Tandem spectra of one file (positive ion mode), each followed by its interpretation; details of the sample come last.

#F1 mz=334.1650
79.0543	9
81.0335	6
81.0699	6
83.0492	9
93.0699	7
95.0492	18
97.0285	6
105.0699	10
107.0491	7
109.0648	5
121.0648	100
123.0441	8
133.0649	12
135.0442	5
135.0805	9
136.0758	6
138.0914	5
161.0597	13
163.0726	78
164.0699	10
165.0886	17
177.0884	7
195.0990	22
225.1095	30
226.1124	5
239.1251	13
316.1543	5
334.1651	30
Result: Tentative composition C18H24NO5+. Retention 3.3 min.

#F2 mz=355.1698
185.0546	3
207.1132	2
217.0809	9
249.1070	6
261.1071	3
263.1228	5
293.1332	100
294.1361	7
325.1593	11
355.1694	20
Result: Tentative composition C12H24N6NaO5+. Confidence 0.67. Retention 3.3 min.
Ranked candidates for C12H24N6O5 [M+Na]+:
COCN(COC)c1nc(NCO)nc(N(COC)COC)n1 (0.20)
COCNc1nc(N(CO)COC)nc(N(COC)COC)n1 (0.15)
not listed (0.65)
Peaks:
355.1694: precursor
325.1593: C11H22N6NaO4+ loss of CH2O
293.1332: C10H18N6NaO3+ loss of C2H6O2
263.1228: C9H16N6NaO2+ loss of C3H8O3
249.1070: C8H14N6NaO2+

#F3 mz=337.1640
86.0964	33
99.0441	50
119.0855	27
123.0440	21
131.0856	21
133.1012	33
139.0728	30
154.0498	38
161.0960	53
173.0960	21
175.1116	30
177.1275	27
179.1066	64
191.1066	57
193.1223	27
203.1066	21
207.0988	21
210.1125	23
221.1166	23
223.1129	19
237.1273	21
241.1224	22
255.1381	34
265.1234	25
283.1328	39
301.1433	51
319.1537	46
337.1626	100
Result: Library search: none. Formula: undetermined. Neutral losses: H2O to 319.1537, 2 H2O to 301.1433, 3 H2O to 283.1328, C6H10O4 to 191.1066. Low-mass fragments fit 133.1012 C10H13+, 131.0856 C10H11+, 123.0440 C7H7O2+, 119.0855 C9H11+, 99.0441 C5H7O2+, 86.0964 C5H12N+. Often a marker: 86.0964 (leucine or isoleucine immonium); isomers are possible. Retention 3.3 min.

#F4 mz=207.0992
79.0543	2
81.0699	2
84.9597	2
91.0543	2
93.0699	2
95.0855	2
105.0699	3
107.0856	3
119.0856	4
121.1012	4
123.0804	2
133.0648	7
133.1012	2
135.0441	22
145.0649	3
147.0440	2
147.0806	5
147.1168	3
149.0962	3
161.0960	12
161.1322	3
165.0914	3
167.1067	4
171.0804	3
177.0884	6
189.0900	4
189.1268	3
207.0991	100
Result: Tentative composition C10H16NaO3+. A better scan would help confirm this. Retention 3.3 min.

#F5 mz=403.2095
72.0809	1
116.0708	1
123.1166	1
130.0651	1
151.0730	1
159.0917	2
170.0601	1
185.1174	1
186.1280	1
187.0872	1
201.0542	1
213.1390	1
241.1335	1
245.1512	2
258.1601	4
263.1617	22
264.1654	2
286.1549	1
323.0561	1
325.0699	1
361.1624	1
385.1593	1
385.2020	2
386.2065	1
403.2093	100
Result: Likely formula C21H32O6 ([M+Na]+, ion C21H32NaO6+). Confidence 0.83. Retention 3.3 min.
Peaks:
403.2093: precursor
263.1617: C14H24NaO3+
258.1601: C15H23NaO2+•
245.1512: C14H22NaO2+

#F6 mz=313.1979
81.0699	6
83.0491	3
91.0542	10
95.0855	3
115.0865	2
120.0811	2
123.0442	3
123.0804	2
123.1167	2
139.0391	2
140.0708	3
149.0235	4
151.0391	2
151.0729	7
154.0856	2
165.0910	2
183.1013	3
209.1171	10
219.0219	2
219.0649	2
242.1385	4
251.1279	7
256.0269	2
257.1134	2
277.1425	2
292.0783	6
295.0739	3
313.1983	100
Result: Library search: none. Formula: undetermined. Low-mass fragments fit 123.1167 C9H15+, 115.0865 C5H11N2O+, 95.0855 C7H11+, 91.0542 C7H7+, 83.0491 C5H7O+, 81.0699 C6H9+. Often a marker: 91.0542 (benzyl or tropylium); isomers are possible. Retention 3.4 min.

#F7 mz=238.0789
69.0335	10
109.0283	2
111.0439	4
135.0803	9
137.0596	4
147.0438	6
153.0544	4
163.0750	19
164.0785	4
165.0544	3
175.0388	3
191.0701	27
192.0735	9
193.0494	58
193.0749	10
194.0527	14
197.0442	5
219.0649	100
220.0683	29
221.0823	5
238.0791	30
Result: [M+H]+ of C12H12O5; best candidate, uncertain: Radicinin, CC=Cc1cc2c(c(=O)o1)C(=O)C(O)C(C)O2. The selected precursor is its M+1 isotope peak. Confidence 0.59. Retention 3.4 min.

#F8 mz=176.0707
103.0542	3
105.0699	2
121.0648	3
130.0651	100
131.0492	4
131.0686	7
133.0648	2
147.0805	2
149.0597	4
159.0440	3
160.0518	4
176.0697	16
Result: [M+H]+ of C10H9NO2, probably Indole-3-acetic acid, O=C(O)Cc1c[nH]c2ccccc12. Likely class: Indoles and derivatives. Confidence 0.74. Retention 3.4 min.
Ranked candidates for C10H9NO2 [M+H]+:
Indole-3-acetic acid, O=C(O)Cc1c[nH]c2ccccc12 (0.74)
not listed (0.26)
Peaks:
176.0697: precursor
131.0492: C9H7O+ loss of CH3NO
130.0651: C9H8N+ indolylmethyl (quinolinium)

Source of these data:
MS platform: Q Exactive
Study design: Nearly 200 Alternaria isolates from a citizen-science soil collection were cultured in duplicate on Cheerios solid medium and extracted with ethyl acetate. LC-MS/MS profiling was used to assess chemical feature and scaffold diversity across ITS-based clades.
Sample metadata: run type: pooled QC; method: C18 reverse phase, positive ESI, Q Exactive
Title: Chemical and Genetic Fungal Diversity
